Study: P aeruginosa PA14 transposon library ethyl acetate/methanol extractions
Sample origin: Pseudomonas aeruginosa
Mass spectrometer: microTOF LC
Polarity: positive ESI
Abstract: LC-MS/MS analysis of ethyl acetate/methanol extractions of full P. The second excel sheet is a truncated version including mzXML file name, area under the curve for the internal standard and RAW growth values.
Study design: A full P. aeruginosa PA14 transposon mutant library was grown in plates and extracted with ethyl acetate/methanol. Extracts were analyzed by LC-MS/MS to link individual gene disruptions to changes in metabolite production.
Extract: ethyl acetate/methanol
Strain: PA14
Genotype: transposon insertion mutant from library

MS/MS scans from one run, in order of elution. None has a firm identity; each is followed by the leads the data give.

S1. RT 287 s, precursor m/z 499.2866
strong (>30%): 183.100 329.162 [C16H25O7+] 353.230 [C18H34NaO5+] 499.292 [precursor]
medium (5-30%): 169.042 187.063 201.094 211.129 [C10H20NaO3+] 212.134 285.161 287.124 298.170 330.174 335.215 346.121 354.235 357.184 [C16H30NaO7+] 359.192 394.272 470.742
weak (<5%): 184.100
[M+Na]+ of C24H44O9; a weak lead is CCCCCCCC(CC(=O)O)OC(=O)CC(CCCCC)OC1OC(C)C(O)C(O)C1O or something close to it. Likely class: Fatty Acyls.
Candidates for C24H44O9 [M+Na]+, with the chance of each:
CCCCCCCC(CC(=O)O)OC(=O)CC(CCCCC)OC1OC(C)C(O)C(O)C1O (0.14)
CCCCCCCC(CC(=O)OC(CCCCC)CC(=O)O)OC1OC(C)C(O)C(O)C1O (in silico) (0.05)
none of these (0.81)

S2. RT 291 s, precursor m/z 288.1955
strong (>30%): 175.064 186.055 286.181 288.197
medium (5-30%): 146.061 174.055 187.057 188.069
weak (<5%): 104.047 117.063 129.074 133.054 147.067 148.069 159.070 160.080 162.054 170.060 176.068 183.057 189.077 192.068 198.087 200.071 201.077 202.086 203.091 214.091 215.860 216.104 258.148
Composition C18H26NO2+; not identified further.

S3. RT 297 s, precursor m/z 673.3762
strong (>30%): 315.106 381.262 673.380 [precursor]
medium (5-30%): 211.129 [C10H20NaO3+] 316.107 357.187 382.266 503.246 504.248 527.321
weak (<5%): 115.072 128.987 129.056 [C6H9O3+] 153.123 169.047 187.057 203.025 212.125 229.137 302.114 305.146 331.144 333.116 334.112 358.183 379.185 389.151 397.000 458.802 467.293 505.248 528.328 529.330 561.294 620.429 636.103
[M+Na]+ of C32H58O13; a weak lead is Rha-Rha-C10-C10, CCCCCCCC(CC(=O)O)OC(=O)CC(CCCCCCC)OC1OC(C)C(O)C(O)C1OC1OC(C)C(O)C(O)C1O or something close to it. Likely class: Fatty Acyls.
Candidates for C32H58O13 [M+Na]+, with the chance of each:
Rha-Rha-C10-C10, CCCCCCCC(CC(=O)O)OC(=O)CC(CCCCCCC)OC1OC(C)C(O)C(O)C1OC1OC(C)C(O)C(O)C1O (0.65)
CCCCCCCC(CC(=O)O)OC(=O)CC(CCCCCCC)OC1OC(C)C(O)C(OC2OC(C)C(O)C(O)C2O)C1O (0.06)
CCCCCCCC(CC(=O)O)OC(=O)CC(CCCCCCC)OC1(OC2OC(C)C(O)C(O)C2O)COC(C)C(O)C1O (0.05)
CCCCCC(C)C(CC(=O)O)OC(=O)CC(OC1OC(C)C(O)C(O)C1OC1OC(C)C(O)C(O)C1O)C(C)CCCCC (0.04)
none of these (0.20)

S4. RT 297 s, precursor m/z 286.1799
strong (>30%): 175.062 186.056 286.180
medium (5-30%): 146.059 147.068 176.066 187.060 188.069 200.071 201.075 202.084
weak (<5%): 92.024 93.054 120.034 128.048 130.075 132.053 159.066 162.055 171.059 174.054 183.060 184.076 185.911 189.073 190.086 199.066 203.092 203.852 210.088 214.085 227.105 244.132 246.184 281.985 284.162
Likely calcium adduct ion: CaC15H29NNa+.

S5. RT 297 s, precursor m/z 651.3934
strong (>30%): 153.126 [C10H17O+] 171.138 [C10H19O2+]
medium (5-30%): 111.052 135.117 [C10H15+] 172.143 189.149 [C10H21O3+] 201.072 239.092 [C12H15O5+] 275.113 [C12H19O7+]
weak (<5%): 69.069 83.046 85.029 87.084 93.070 [C7H9+] 95.085 97.063 107.086 129.052 130.061 139.036 149.067 153.054 [C8H9O3+] 154.130 157.052 171.066 183.060 190.147 221.078 258.105 276.118 276.955 293.124 [C12H21O8+] 294.119 298.215 359.269 547.376
[M+H]+ of C32H58O13; a weak lead is Rha-Rha-C10-C10, CCCCCCCC(CC(=O)O)OC(=O)CC(CCCCCCC)OC1OC(C)C(O)C(O)C1OC1OC(C)C(O)C(O)C1O or something close to it. Likely class: Fatty Acyls.
Candidates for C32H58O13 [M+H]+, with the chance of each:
Rha-Rha-C10-C10, CCCCCCCC(CC(=O)O)OC(=O)CC(CCCCCCC)OC1OC(C)C(O)C(O)C1OC1OC(C)C(O)C(O)C1O (0.60)
CCCCCCCC(CC(=O)O)OC(=O)CC(CCCCCCC)OC1OC(C)C(O)C(OC2OC(C)C(O)C(O)C2O)C1O (0.12)
none of these (0.28)

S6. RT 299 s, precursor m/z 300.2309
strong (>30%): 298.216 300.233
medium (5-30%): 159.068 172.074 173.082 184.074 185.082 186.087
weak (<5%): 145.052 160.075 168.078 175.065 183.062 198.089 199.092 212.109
Composition C20H30NO+; not identified further.

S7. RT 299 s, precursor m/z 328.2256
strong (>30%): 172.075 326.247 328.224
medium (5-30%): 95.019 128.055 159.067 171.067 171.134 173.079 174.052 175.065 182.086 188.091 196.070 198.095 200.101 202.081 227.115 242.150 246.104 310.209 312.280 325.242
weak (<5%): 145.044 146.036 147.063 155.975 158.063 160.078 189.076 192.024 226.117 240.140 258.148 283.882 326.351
Best ion formula, uncertain: C21H30NO2+. This scan alone may not settle the call. Much of the strong signal is not assigned to this ion.

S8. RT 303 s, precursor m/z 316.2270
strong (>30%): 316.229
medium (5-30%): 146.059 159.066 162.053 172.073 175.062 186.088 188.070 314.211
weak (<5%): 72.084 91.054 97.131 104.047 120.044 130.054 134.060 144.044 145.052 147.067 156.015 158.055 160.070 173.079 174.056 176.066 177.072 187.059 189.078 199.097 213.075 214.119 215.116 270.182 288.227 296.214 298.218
Ion C20H30NO2+, likely [M+H]+ of C20H29NO2; structure open.

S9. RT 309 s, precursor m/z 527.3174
strong (>30%): 211.131 357.189 381.262 [C20H38NaO5+] 527.316 [precursor]
medium (5-30%): 169.046 [C6H10NaO4+] 212.135 358.190 382.268
weak (<5%): 73.066 85.026 140.029 153.004 185.014 187.055 196.073 210.979 231.158 245.165 246.114 259.142 263.108 271.182 299.140 305.140 329.162 330.158 332.083 358.034 359.191 360.197 364.261 383.266 389.830 411.201 423.273 426.278
[M+Na]+ of C26H48O9; probably Rha-C10-C10, CCCCCCCC(CC(=O)O)OC(=O)CC(CCCCCCC)OC1OC(C)C(O)C(O)C1O or a near isomer. Likely class: Fatty Acyls.
Candidates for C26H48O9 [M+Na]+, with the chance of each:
Rha-C10-C10, CCCCCCCC(CC(=O)O)OC(=O)CC(CCCCCCC)OC1OC(C)C(O)C(O)C1O (0.80)
none of these (0.20)

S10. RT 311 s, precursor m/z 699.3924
strong (>30%): 315.105 407.276 699.394 [precursor]
medium (5-30%): 168.079 169.043 211.129 [C10H20NaO3+] 316.105 333.112 334.107 357.178 [C14H29O10+] 408.282 409.295 503.242 [C22H40NaO11+] 553.338 554.344 555.343 [C26H51O12+]
weak (<5%): 153.122 177.004 191.018 201.040 212.129 213.156 239.147 [C10H23O6+] 245.034 263.041 [C9H11O9+] 269.107 297.098 [C14H17O7+] 329.115 399.198 449.292 451.301 505.237 556.374 577.424 595.345 691.903
Best ion formula, uncertain: C34H60NaO13+. This scan alone may not settle the call.

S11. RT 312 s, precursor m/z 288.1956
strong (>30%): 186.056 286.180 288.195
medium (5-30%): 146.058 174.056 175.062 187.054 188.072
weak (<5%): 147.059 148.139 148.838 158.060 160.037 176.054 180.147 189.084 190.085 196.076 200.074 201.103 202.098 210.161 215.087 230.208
Best ion formula, uncertain: C18H26NO2+. This scan alone may not settle the call.

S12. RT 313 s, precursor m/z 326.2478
strong (>30%): 172.075 [C11H10NO+] 324.231 326.249 [precursor]
medium (5-30%): 159.066 160.075 [C10H10NO+] 173.080 184.073 185.083 198.091 [C13H12NO+] 199.098
weak (<5%): 81.071 103.074 144.040 145.052 147.063 148.077 166.060 168.085 171.050 182.100 183.062 186.086 188.067 200.099 210.090 211.091 213.119 214.127 224.098 228.137 238.125 242.170 253.092 254.158 266.146 296.253
Ion C22H32NO+, likely [M+H]+ of C22H31NO; structure open. Likely class: Quinolines and derivatives.
Candidates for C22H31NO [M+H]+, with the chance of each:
2-[(E)-tridec-4-enyl]-1H-quinolin-4-one, CCCCCCCCC=CCCCc1cc(=O)c2ccccc2[nH]1 (0.30)
3-[(E)-dodec-1-enyl]-2-methyl-1H-quinolin-4-one, CCCCCCCCCCC=Cc1c(C)[nH]c2ccccc2c1=O (0.08)
none of these (0.62)

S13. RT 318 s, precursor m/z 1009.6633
strong (>30%): 153.128 [C10H17O+] 171.138 [C10H19O2+] 189.149 [C10H21O3+]
medium (5-30%): 135.117 [C10H15+] 172.143 239.092 [C12H15O5+] 275.114 [C12H19O7+] 293.125 [C12H21O8+] 341.270 [C20H37O4+] 359.283 [C20H39O5+]
weak (<5%): 85.027 111.122 129.056 147.064 153.058 154.132 171.066 183.064 190.152 213.077 257.104 294.128 323.265 342.277 360.283
Best ion formula, uncertain: C52H97O18+.
Candidates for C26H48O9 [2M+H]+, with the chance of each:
Rha-C10-C10, CCCCCCCC(CC(=O)O)OC(=O)CC(CCCCCCC)OC1OC(C)C(O)C(O)C1O (0.30)
none of these (0.70)

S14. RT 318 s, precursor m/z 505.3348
strong (>30%): 135.117 [C10H15+] 153.128 [C10H17O+] 171.138 [C10H19O2+]
medium (5-30%): 69.069 [C5H9+] 97.063 107.084 [C8H11+] 111.115 [C8H15+] 154.130 172.142
weak (<5%): 71.051 73.064 79.052 81.066 83.049 85.027 85.068 87.078 93.071 94.078 95.085 99.074 108.091 109.101 110.108 113.098 115.072 125.134 129.125 136.119 155.130 163.142 189.152 243.158 472.490
[M+H]+ of C26H48O9; probably Rha-C10-C10, CCCCCCCC(CC(=O)O)OC(=O)CC(CCCCCCC)OC1OC(C)C(O)C(O)C1O or a near isomer. Likely class: Fatty Acyls.
Candidates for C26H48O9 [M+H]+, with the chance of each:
Rha-C10-C10, CCCCCCCC(CC(=O)O)OC(=O)CC(CCCCCCC)OC1OC(C)C(O)C(O)C1O (0.79)
none of these (0.21)

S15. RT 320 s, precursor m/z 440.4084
strong (>30%): 283.259 340.321 [C21H42NO2+] 440.412 [precursor]
medium (5-30%): 85.067 102.093 [C5H12NO+] 184.165 282.938 284.267 285.256 300.288 [C18H38NO2+] 301.316 341.323 342.346 372.163 406.068
weak (<5%): 239.242
Ion C27H54NO3+, likely [M+H]+ of C27H53NO3; structure open. This scan alone may not settle the call.
Candidates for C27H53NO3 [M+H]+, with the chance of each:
CCCCCCCCCCCCCCCC(=O)OCCN1C(C)(C)CC(O)CC1(C)C (in silico) (0.18)
none of these (0.82)

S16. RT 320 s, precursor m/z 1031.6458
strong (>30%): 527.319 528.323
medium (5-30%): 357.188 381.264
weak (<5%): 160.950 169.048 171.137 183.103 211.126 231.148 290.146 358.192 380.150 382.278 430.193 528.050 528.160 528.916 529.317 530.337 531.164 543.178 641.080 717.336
Composition C52H96NaO18+; not identified further. Much of the strong signal is not assigned to this ion.
